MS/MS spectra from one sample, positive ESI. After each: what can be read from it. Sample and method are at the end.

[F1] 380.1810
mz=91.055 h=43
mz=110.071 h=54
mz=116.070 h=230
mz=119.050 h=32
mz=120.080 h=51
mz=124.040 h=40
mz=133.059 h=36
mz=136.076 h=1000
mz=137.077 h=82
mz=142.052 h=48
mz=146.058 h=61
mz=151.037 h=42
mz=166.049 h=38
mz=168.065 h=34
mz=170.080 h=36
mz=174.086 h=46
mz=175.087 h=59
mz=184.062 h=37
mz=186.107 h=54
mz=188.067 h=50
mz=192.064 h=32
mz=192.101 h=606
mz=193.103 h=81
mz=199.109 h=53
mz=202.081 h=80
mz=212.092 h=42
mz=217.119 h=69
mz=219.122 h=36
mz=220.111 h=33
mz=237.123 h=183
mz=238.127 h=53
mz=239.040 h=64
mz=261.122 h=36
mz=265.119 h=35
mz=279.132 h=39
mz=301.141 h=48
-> Tentatively Tyr-Thr-Pro, CC(O)C(NC(=O)C(N)Cc1ccc(O)cc1)C(=O)N1CCCC1C(=O)O or a related isomer (C18H25N3O6, [M+H]+). Class: Carboxylic acids and derivatives. Observed at 0.7 min.
Fragment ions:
  237.123 = C12H17N2O3+
  217.119 = C9H17N2O4+
  212.092 = C10H14NO4+
  202.081 = C7H12N3O4+
  192.101 = C11H14NO2+
  188.067 = C6H10N3O4+
  175.087 = C10H11N2O+
  136.076 = C8H10NO+
  120.080 = C8H10N+
  116.070 = C5H10NO2+
  110.071 = C5H8N3+
  91.055 = C7H7+
Chance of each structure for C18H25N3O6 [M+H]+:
  Tyr-Thr-Pro, CC(O)C(NC(=O)C(N)Cc1ccc(O)cc1)C(=O)N1CCCC1C(=O)O, p=0.61
  Thr-Tyr-Pro, CC(O)C(N)C(=O)NC(Cc1ccc(O)cc1)C(=O)N1CCCC1C(=O)O, p=0.04
  not listed, p=0.35

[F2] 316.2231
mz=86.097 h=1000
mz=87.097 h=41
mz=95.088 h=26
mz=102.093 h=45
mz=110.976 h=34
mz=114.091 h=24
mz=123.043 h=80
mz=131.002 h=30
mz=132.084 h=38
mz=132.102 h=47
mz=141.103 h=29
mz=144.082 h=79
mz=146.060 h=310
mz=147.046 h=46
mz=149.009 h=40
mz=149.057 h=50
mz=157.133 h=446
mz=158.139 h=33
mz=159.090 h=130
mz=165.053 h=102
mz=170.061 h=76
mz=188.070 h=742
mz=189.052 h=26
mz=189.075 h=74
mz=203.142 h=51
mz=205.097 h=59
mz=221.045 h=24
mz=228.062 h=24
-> C15H30N3O4+; most likely C15H29N3O4 as [M+H]+. No structure assigned. This scan alone may not settle the call. Observed at 3.0 min.
Fragment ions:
  157.133 = C8H17N2O+
  146.060 = C9H8NO+
  132.102 = C6H14NO2+
  123.043 = C7H7O2+
  86.097 = C5H12N+

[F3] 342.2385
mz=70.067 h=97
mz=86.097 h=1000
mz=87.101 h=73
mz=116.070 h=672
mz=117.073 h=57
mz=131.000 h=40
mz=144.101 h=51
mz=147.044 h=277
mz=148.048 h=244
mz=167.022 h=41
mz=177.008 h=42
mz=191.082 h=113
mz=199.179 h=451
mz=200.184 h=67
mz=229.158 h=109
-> Tentatively Ile-Ile-Pro, CCC(C)C(N)C(=O)NC(C(=O)N1CCCC1C(=O)O)C(C)CC or a related isomer (C17H31N3O4, [M+H]+). Observed at 2.8 min.
Fragment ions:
  229.158 = C16H21O+
  199.179 = C11H23N2O+
  147.044 = C9H7O2+
  144.101 = C7H14NO2+
  116.070 = C5H10NO2+
  86.097 = C5H12N+
Chance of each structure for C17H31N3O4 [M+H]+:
  Ile-Ile-Pro, CCC(C)C(N)C(=O)NC(C(=O)N1CCCC1C(=O)O)C(C)CC, p=0.10
  Ile-Leu-Pro, CCC(C)C(N)C(=O)NC(CC(C)C)C(=O)N1CCCC1C(=O)O, p=0.03
  not listed, p=0.87

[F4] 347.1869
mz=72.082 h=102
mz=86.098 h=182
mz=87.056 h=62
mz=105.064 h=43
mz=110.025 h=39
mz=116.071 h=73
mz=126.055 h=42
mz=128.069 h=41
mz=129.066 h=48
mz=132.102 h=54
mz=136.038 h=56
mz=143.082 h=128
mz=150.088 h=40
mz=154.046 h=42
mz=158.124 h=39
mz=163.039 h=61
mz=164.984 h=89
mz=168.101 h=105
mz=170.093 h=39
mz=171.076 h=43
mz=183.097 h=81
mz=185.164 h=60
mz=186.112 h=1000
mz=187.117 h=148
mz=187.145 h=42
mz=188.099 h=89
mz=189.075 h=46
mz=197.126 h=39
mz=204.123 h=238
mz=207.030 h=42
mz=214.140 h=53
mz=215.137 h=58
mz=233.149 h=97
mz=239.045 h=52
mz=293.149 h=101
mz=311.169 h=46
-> Low-mass fragments fit 143.082 C6H11N2O2+, 132.102 C6H14NO2+, 116.071 C5H10NO2+. Observed at 0.7 min.

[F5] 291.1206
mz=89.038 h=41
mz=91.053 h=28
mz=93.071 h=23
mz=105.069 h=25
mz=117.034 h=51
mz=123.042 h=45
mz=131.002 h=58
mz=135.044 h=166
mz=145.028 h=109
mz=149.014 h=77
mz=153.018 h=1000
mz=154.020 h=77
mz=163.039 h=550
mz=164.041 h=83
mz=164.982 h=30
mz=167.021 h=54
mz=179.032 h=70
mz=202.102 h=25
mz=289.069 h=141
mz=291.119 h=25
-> C14H20NaO5+; most likely C14H20O5 as [M+Na]+. No structure assigned. Another ion of the same compound would help confirm this. Observed at 3.9 min.
Fragment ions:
  291.119 = C14H20NaO5+ precursor
  179.032 = C7H8NaO4+
  163.039 = C9H7O3+
  153.018 = C7H5O4+
  145.028 = C9H5O2+
  135.044 = C8H7O2+
  123.042 = C5H8NaO2+
  117.034 = C8H5O+
  89.038 = C7H5+

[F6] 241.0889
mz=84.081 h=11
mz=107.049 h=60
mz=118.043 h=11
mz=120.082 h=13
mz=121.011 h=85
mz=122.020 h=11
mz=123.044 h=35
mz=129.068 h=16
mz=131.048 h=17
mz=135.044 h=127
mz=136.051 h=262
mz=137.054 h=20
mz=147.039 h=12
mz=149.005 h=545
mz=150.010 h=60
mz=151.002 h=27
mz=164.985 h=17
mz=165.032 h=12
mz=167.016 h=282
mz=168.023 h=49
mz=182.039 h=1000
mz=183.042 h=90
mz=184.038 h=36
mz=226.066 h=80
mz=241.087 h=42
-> Low-mass fragments fit 107.049 C7H7O+. Candidate ion formulas, none certain: C12H17O3S+ (57% of fragment height). Observed at 0.5 min.

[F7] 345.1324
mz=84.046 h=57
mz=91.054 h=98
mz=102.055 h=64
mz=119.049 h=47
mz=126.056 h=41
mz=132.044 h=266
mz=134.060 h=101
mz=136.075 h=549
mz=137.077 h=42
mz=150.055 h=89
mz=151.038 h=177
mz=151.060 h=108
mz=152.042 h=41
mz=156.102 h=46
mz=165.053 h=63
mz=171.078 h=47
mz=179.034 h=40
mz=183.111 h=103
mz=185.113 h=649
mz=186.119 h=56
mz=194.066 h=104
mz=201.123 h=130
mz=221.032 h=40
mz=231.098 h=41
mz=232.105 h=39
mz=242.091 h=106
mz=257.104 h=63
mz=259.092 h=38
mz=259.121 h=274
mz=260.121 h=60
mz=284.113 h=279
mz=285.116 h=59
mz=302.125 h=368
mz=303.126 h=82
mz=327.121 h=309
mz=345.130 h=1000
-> Low-mass fragments fit 156.102 C8H14NO2+, 151.060 C5H11O5+, 136.075 C8H10NO+, 102.055 C4H8NO2+, 91.054 C7H7+. Observed at 0.9 min.

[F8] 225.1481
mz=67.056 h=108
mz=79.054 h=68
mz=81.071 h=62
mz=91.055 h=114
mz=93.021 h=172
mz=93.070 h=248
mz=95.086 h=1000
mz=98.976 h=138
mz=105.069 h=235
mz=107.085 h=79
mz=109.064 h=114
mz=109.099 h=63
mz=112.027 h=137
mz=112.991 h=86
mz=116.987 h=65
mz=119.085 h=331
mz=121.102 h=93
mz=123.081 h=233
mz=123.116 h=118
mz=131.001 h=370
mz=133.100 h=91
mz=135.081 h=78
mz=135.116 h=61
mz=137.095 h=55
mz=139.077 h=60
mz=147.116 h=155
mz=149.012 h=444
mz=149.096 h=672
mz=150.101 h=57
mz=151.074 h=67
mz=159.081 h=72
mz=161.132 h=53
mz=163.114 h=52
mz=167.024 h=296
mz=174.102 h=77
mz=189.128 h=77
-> C13H21O3+; most likely C13H20O3 as [M+H]+. No structure assigned. Observed at 3.0 min.
Fragment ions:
  189.128 = C13H17O+ loss of 2 H2O
  161.132 = C12H17+ loss of CH2O2 + H2O
  159.081 = C11H11O+ loss of C2H10O2
  149.096 = C10H13O+ loss of C3H8O2
  147.116 = C11H15+ loss of C2H6O3
  137.095 = C9H13O+ loss of C4H8O2
  135.116 = C10H15+ loss of C3H6O3
  135.081 = C9H11O+ loss of C4H10O2
  123.116 = C9H15+
  123.081 = C8H11O+
  119.085 = C9H11+
  109.064 = C7H9O+
  107.085 = C8H11+
  105.069 = C8H9+
  95.086 = C7H11+
  93.070 = C7H9+
  91.055 = C7H7+
  79.054 = C6H7+

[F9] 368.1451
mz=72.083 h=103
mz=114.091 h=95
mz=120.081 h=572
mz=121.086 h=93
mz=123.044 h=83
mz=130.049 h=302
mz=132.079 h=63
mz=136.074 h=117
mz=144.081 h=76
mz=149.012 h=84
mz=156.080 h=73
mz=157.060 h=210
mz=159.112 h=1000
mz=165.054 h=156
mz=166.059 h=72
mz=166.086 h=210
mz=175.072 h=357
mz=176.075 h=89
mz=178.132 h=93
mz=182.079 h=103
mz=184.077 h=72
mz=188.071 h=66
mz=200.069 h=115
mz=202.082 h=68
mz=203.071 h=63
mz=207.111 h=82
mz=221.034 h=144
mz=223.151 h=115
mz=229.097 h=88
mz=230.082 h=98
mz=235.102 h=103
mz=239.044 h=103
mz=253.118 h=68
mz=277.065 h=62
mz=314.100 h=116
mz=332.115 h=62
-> Low-mass fragments fit 159.112 C7H15N2O2+, 157.060 C6H9N2O3+, 130.049 C5H8NO3+, 123.044 C7H7O2+, 120.081 C8H10N+, 114.091 C6H12NO+. Observed at 1.1 min.

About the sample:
Source given for the study: food metagenome
Instrument: maXis
Sample metadata: strain: apple variety Ribston Pippen; method: C18 reverse phase, positive ESI, maXis Impact HD; material: supernatant from fermenting juice; extract: methanol; time: day 60 of fermentation; latitude and longitude as deposited: 33.07 N, 116.59 W
Study: GFOP - Food - Plate1-26;28
Tags: Food, Global FoodOmics, GFOP, Beverage
